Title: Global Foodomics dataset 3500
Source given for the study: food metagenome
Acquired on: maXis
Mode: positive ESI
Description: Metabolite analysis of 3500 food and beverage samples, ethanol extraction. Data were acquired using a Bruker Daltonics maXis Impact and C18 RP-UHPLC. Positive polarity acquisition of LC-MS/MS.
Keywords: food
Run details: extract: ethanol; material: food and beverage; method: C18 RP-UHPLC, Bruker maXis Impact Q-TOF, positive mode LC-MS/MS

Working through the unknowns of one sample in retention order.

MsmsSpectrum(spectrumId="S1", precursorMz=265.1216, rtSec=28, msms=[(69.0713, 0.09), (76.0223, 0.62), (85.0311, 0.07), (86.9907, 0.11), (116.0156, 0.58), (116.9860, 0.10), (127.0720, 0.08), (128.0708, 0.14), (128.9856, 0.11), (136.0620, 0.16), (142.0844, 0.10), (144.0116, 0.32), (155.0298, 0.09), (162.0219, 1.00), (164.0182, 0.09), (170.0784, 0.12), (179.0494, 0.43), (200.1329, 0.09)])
Low-mass fragments fit 136.0620 C5H6N5+, 128.0708 C6H10NO2+. No confident formula. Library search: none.

MsmsSpectrum(spectrumId="S2", precursorMz=735.2113, rtSec=154, msms=[(115.0344, 0.03), (130.9996, 0.06), (149.0114, 0.13), (167.0190, 0.05, "C4H7O7+"), (185.0427, 0.10, "C6H10NaO5+"), (186.0447, 0.06), (235.0539, 0.03), (289.0721, 0.03), (375.1250, 0.08, "C14H24NaO10+"), (377.0177, 0.08, "C7H14NaO16+"), (379.0535, 0.08), (379.0994, 1.00, "C16H20NaO9+"), (380.1026, 0.29), (381.1003, 0.05, "C12H22NaO12+"), (622.0262, 0.28), (644.0090, 0.14), (645.0179, 0.06)])
Tentative composition C32H40NaO18+.

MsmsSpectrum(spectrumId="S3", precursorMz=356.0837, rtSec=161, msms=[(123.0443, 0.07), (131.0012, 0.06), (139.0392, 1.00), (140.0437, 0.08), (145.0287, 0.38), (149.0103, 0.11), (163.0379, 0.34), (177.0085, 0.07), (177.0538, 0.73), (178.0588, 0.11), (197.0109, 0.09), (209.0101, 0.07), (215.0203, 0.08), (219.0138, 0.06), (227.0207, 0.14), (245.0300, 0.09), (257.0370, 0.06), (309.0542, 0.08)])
Low-mass fragments fit 139.0392 C7H7O3+, 123.0443 C7H7O2+. No confident formula. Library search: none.

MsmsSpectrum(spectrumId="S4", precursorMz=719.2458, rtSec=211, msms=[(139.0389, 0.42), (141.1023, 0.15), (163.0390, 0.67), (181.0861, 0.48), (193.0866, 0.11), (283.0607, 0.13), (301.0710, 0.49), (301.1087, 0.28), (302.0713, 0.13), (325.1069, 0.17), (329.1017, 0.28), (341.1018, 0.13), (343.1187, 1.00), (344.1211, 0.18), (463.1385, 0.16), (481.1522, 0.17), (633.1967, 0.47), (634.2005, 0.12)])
Low-mass fragments fit 141.1023 C7H13N2O+, 139.0389 C7H7O3+. No confident formula. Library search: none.

MsmsSpectrum(spectrumId="S5", precursorMz=345.1336, rtSec=214, msms=[(109.0312, 0.03), (119.0466, 0.04), (123.0437, 0.15, "C7H7O2+"), (137.0578, 0.03), (139.0383, 0.05, "C7H7O3+"), (143.0949, 0.04), (145.0520, 0.04), (147.0437, 0.16, "C9H7O2+"), (151.0386, 1.00, "C8H7O3+"), (152.0451, 0.07), (165.0526, 0.08), (191.0231, 0.03), (193.0531, 0.05), (193.0856, 0.50, "C11H13O3+"), (194.0902, 0.06), (202.1093, 0.08), (285.0746, 0.03), (303.0887, 0.04)])
Ion C19H21O6+, likely [M+H]+ of C19H20O6; structure open.

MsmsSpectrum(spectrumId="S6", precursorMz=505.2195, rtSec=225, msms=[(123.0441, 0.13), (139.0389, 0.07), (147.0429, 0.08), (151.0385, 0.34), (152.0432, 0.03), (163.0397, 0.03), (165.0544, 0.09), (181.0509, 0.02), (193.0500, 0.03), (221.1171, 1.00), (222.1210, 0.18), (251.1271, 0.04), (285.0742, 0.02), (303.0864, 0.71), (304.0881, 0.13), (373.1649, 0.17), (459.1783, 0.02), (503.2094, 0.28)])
Low-mass fragments fit 151.0385 C8H7O3+, 139.0389 C7H7O3+, 123.0441 C7H7O2+. No confident formula. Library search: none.
